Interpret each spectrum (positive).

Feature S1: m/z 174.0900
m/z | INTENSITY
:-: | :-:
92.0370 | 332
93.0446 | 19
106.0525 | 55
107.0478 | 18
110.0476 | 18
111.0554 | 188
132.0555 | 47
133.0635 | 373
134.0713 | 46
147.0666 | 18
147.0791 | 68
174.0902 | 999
Losses from the precursor: HCN to 147.0791. By mass alone: 134.0713 C7H8N3+, 132.0555 C7H6N3+. Elutes at 713 s.

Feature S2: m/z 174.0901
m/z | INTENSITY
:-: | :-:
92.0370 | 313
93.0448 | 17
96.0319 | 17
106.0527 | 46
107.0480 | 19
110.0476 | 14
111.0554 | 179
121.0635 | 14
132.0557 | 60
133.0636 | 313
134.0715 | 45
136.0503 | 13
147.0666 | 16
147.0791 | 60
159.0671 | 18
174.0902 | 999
Losses from the precursor: HCN to 147.0791. By mass alone: 159.0671 C8H7N4+, 147.0666 C7H7N4+, 134.0715 C7H8N3+, 132.0557 C7H6N3+. Elutes at 719 s.

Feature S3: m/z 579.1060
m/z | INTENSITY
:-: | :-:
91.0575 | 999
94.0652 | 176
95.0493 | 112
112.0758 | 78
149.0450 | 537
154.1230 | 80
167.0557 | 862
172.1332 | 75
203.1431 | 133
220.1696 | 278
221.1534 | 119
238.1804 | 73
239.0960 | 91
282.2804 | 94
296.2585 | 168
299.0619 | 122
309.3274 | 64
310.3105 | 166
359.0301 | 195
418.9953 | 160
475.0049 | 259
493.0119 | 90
Likely siloxane background ion. A better scan would help confirm this. Elutes at 721 s.

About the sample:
Source given for the study: environmental samples
Instrument: Q Exactive
Study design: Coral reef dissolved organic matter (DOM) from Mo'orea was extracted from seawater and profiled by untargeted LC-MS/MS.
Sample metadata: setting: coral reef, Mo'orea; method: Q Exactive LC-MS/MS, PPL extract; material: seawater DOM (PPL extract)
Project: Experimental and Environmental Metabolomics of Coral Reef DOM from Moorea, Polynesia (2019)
